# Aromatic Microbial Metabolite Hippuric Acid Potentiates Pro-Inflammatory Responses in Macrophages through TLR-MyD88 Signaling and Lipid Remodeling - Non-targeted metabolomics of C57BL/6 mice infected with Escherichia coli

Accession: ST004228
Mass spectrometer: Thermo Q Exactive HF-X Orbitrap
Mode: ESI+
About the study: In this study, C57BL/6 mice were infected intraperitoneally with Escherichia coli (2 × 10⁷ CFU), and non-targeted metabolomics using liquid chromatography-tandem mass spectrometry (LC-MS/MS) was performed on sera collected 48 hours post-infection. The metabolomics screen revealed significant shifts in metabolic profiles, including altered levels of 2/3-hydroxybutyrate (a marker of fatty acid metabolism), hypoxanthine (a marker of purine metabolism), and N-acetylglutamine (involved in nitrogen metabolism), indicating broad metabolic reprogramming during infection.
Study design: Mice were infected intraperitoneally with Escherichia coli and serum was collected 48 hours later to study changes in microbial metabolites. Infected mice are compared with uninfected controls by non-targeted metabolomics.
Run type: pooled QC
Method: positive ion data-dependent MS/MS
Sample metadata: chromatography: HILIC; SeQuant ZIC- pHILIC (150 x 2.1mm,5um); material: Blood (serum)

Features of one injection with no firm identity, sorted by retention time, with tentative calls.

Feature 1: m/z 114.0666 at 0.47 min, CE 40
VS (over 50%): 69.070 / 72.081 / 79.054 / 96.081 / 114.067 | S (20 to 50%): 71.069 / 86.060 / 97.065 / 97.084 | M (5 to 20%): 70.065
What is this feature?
Ion formula probably C4H8N3O+. The spectrum may be mixed.

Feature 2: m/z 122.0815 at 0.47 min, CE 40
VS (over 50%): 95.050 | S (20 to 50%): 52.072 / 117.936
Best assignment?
Ion formula probably C4H12NO3+. The spectrum may be mixed.

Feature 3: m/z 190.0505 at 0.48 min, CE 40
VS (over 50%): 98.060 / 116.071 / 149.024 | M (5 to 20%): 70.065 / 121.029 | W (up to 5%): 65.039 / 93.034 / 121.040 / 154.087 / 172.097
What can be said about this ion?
Peaks explained: 149.024 C8H5O3+, 121.029 C7H5O2+. Ion formula probably C10H8NO3+. The spectrum may be mixed.

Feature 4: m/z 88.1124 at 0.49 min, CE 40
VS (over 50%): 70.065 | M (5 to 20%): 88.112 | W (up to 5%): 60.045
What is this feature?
Ion formula probably C5H14N+. The spectrum may be mixed.

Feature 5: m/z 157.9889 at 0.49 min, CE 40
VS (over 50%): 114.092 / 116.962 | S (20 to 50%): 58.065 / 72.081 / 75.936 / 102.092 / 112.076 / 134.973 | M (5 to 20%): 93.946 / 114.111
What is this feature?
No confident match or formula. The spectrum may be mixed.

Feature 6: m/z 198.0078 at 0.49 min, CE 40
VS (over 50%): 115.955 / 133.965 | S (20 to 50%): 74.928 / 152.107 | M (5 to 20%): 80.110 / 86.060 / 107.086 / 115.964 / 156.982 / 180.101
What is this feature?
Likely inorganic or metal-containing ion.

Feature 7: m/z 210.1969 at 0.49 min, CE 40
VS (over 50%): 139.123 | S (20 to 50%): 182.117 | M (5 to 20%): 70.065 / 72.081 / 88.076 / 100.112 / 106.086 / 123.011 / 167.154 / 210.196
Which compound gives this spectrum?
Ion formula probably C12H24N3+.

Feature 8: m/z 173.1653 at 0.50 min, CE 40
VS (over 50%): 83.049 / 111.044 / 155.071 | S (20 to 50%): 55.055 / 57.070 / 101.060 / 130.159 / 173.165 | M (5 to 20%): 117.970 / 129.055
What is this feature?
C9H21N2O+; most likely C9H20N2O as [M+H]+. No structure assigned. The spectrum may be mixed.

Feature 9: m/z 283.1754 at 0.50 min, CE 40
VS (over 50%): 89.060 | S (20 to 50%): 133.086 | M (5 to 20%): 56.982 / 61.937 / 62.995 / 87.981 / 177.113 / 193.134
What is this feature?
[M+H]+ of C12H26O7; probably Hexaethylene glycol, OCCOCCOCCOCCOCCOCCO or a near isomer. Class: Organooxygen compounds.
Ranked candidates for C12H26O7 [M+H]+: Hexaethylene glycol, OCCOCCOCCOCCOCCOCCO 0.40; other 0.60

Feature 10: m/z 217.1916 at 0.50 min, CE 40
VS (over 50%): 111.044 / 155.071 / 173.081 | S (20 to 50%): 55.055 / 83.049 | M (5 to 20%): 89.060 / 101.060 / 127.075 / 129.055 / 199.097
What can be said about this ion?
Fragments with one fitting formula: 101.060 C5H9O2+, 89.060 C4H9O2+, 55.055 C4H7+. The spectrum may be mixed.

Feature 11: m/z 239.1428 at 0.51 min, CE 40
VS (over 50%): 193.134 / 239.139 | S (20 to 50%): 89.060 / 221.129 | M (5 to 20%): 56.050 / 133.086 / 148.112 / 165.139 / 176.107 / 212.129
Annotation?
Fragments with one fitting formula: 133.086 C6H13O3+, 89.060 C4H9O2+. Possible markers: 133.086 (polyethylene glycol unit), 89.060 (polyethylene glycol unit). The spectrum may be mixed.

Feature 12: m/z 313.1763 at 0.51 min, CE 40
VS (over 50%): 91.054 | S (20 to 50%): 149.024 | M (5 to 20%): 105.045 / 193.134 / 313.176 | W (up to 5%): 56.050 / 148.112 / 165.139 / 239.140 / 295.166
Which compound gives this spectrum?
Formula candidates: C15H25N2O5+, score 0.95. The first would be C15H24N2O5 as [M+H]+. Under C15H25N2O5+: assigned ions: 193.134 C11H17N2O+, 149.024 C8H5O3+, 105.045 C6H5N2+, 91.054 C7H7+. The spectrum may be mixed.

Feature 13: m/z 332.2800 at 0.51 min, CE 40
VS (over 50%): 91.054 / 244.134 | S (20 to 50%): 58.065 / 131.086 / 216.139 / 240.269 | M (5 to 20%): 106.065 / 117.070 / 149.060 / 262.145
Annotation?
Fragments with one fitting formula: 131.086 C10H11+, 117.070 C9H9+, 106.065 C7H8N+, 91.054 C7H7+, 58.065 C3H8N+. Possible markers: 91.054 (benzyl or tropylium).

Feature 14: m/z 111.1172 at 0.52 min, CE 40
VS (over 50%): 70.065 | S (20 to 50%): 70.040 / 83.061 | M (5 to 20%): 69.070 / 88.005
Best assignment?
Fragments with one fitting formula: 69.070 C5H9+. The spectrum may be mixed.

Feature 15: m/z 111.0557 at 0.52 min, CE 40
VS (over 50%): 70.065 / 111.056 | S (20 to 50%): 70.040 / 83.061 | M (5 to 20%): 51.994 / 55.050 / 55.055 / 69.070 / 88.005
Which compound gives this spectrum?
C5H7N2O+; most likely C5H6N2O as [M+H]+. No structure assigned. The spectrum may be mixed.

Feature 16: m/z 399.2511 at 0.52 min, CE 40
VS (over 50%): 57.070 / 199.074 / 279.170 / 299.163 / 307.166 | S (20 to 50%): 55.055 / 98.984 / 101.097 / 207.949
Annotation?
Assigned ions: 299.163 C12H28O6P+, 199.074 C6H16O5P+, 57.070 C4H9+. [M+H]+ of C18H39O7P; probably Tri(butoxyethyl)phosphate, CCCCOCCOP(=O)(OCCOCCCC)OCCOCCCC or a near isomer. Class: Organic phosphoric acids and derivatives.
Ranked candidates for C18H39O7P [M+H]+: Tri(butoxyethyl)phosphate, CCCCOCCOP(=O)(OCCOCCCC)OCCOCCCC 0.45; other 0.55

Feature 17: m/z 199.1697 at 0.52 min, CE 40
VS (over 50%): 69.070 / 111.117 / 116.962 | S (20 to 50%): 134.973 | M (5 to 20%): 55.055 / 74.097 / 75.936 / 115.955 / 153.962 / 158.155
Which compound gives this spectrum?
Ion formula probably C12H23O2+. This spectrum alone may not be enough to confirm it.

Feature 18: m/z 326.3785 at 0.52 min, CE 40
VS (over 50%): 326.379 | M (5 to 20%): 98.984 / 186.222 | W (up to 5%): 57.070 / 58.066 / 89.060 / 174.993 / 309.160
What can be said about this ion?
Composition C22H48N+; not identified further.

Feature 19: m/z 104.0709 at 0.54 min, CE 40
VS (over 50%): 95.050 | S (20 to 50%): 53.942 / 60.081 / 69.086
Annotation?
C4H10NO2+; most likely C4H9NO2 as [M+H]+. No structure assigned. Much of the strong signal is not assigned to this ion.

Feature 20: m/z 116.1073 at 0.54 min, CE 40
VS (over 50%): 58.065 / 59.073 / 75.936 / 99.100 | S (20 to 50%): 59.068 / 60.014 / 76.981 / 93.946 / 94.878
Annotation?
Ion formula probably C6H14NO+. Much of the strong signal is not assigned to this ion.

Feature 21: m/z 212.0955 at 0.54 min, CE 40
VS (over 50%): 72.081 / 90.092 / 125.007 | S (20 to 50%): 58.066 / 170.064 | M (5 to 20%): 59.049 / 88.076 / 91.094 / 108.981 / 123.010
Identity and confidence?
Main product ions: 90.092 C4H12NO+, 72.081 C4H10N+, 59.049 C3H7O+, 58.066 C3H8N+. C7H18NO4S+; most likely C7H17NO4S as [M+H]+. No structure assigned.
Ranked candidates for C7H17NO4S [M+H]+: C[N+](C)(CCO)CCCS(=O)(=O)[O-] 0.34; CCN(CCO)CCCS(=O)(=O)O (in silico) 0.04; other 0.62

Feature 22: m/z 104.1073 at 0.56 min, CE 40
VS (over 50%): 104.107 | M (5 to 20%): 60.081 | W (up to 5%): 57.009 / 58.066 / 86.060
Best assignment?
[M]+ of C5H14NO; a weak lead is Choline, C[N+](C)(C)CCO or something close to it. Class: Organonitrogen compounds. The spectrum may be mixed.
Ranked candidates for C5H14NO [M]+: Choline, C[N+](C)(C)CCO 0.45; other 0.55

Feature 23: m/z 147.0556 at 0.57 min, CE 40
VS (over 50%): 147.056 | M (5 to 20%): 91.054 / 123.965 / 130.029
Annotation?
C8H7N2O+; most likely C8H6N2O as [M+H]+. No structure assigned. The spectrum may be mixed.
Ranked candidates for C8H6N2O [M+H]+: 3-aminoisoindol-1-one, NC1=NC(=O)c2ccccc21 0.09; 2-benzofuran-1,3-diimine, N=C1OC(=N)c2ccccc21 0.08; 2H-phthalazin-1-one, O=c1[nH]ncc2ccccc12 0.05; 4-quinazolinol, Oc1ncnc2ccccc12 0.05; other 0.73

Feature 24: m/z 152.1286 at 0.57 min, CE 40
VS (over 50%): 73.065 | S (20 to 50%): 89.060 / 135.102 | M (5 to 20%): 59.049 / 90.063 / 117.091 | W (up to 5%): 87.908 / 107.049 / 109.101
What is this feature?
[M+NH4]+ of C6H14O3; a weak lead is 2-(2-Ethoxyethoxy)ethanol, CCOCCOCCO or something close to it.
Ranked candidates for C6H14O3 [M+NH4]+: 2-(2-Ethoxyethoxy)ethanol, CCOCCOCCO 0.48; other 0.52

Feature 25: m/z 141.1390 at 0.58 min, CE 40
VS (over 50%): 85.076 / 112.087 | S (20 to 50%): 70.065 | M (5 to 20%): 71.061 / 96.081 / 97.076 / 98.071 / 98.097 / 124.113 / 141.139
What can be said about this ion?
Assigned ions: 98.097 C6H12N+, 97.076 C5H9N2+, 96.081 C6H10N+, 85.076 C4H9N2+, 71.061 C3H7N2+, 70.065 C4H8N+. C8H17N2+; most likely C8H16N2 as [M+H]+. No structure assigned. The spectrum may be mixed.

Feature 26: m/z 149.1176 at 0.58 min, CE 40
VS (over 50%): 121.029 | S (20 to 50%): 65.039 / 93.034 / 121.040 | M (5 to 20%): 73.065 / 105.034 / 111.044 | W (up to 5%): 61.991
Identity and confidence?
Assigned ions: 73.065 C4H9O+, 65.039 C5H5+. Ion formula probably C7H17O3+. The spectrum may be mixed.

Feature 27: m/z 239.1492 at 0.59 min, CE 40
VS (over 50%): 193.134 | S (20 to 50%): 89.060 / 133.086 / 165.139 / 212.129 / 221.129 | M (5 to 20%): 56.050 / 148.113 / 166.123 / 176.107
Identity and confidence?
Fragments with one fitting formula: 166.123 C10H16NO+, 165.139 C10H17N2+, 133.086 C6H13O3+, 89.060 C4H9O2+, 56.050 C3H6N+. Possible markers: 133.086 (polyethylene glycol unit), 89.060 (polyethylene glycol unit). The spectrum may be mixed.

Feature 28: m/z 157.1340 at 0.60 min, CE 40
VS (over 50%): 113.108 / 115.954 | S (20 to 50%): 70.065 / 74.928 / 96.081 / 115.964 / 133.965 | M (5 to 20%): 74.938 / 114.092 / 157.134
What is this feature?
Peaks explained: 114.092 C6H12NO+, 113.108 C6H13N2+, 96.081 C6H10N+, 70.065 C4H8N+. Composition C8H17N2O+; not identified further. Much of the strong signal is not assigned to this ion. The spectrum may be mixed.

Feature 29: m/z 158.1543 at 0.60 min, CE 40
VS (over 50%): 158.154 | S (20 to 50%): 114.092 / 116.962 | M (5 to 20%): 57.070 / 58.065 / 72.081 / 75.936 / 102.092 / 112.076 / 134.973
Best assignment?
C9H20NO+; most likely C9H19NO as [M+H]+. No structure assigned. The spectrum may be mixed.

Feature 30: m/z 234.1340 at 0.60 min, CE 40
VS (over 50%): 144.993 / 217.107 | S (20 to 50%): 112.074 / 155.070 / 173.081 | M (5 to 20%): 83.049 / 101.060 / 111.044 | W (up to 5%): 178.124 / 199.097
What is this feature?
Composition C10H20NO5+; not identified further. The spectrum may be mixed.
